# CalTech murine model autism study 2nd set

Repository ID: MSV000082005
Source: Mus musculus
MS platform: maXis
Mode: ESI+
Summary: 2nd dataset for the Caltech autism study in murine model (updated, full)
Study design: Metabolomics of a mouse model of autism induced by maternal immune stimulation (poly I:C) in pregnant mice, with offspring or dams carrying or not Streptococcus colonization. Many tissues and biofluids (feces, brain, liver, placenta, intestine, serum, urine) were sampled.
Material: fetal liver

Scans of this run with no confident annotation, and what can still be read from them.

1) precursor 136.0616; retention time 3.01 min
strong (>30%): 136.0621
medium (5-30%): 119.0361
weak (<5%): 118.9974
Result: Tentative composition C5H6N5+. This scan alone may not settle the call.
Peak assignments: 136.0621 = C5H6N5+ (precursor); 119.0361 = C5H3N4+ (NH3 lost)

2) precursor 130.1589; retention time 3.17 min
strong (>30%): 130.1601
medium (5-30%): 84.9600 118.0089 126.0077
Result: The ion is C8H20N+.

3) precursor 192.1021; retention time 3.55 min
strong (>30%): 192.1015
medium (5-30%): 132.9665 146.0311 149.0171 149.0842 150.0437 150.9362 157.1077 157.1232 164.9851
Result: Tentative composition C11H14NO2+.

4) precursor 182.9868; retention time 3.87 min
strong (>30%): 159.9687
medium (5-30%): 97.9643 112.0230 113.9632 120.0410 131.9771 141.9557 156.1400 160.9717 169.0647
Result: Likely inorganic or metal-containing ion.

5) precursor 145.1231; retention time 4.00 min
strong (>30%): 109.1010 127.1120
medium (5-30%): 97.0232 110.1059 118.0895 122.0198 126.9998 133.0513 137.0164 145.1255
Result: Tentative composition C8H17O2+. This ion alone may not settle the call.
Peak assignments: 127.1120 = C8H15O+ (H2O lost); 109.1010 = C8H13+ (2 H2O lost)

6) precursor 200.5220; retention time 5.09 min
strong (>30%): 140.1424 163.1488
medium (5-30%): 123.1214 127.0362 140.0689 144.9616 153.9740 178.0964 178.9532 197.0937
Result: Unassigned.

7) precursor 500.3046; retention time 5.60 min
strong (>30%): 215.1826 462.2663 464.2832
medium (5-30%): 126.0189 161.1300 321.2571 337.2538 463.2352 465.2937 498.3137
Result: [M+H]+ of C26H45NO6S; a weak lead is Taurochenodeoxycholic acid, CC(CCC(=O)NCCS(=O)(=O)O)C1CCC2C3C(O)CC4CC(O)CCC4(C)C3CCC12C or something close to it. Class: Steroids and steroid derivatives.
Possible structures for C26H45NO6S [M+H]+ (probability): 0.26 Taurodeoxycholic acid, CC(CCC(=O)NCCS(=O)(=O)O)C1CCC2C3CCC4CC(O)CCC4(C)C3CC(O)C12C; 0.05 Taurochenodeoxycholic acid, CC(CCC(=O)NCCS(=O)(=O)O)C1CCC2C3C(O)CC4CC(O)CCC4(C)C3CCC12C; 0.04 CC(CCC(=O)NCCS(=O)(=O)O)C1CCC2C1C(C)CC1C2C(O)CC2CC(O)CCC21C; 0.65 none of these
Peak assignments: 465.2937 = C26H43NO4S+•; 464.2832 = C26H42NO4S+ (2 H2O lost); 337.2538 = C24H33O+; 321.2571 = C24H33+; 215.1826 = C13H27S+; 126.0189 = C5H4NO3+

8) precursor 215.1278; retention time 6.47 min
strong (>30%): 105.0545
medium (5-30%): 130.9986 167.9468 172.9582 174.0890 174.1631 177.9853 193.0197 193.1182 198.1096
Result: Tentative formulas, best first: C11H19O4+ 0.15. Low-mass fragments fit 105.0545 C4H9O3+.
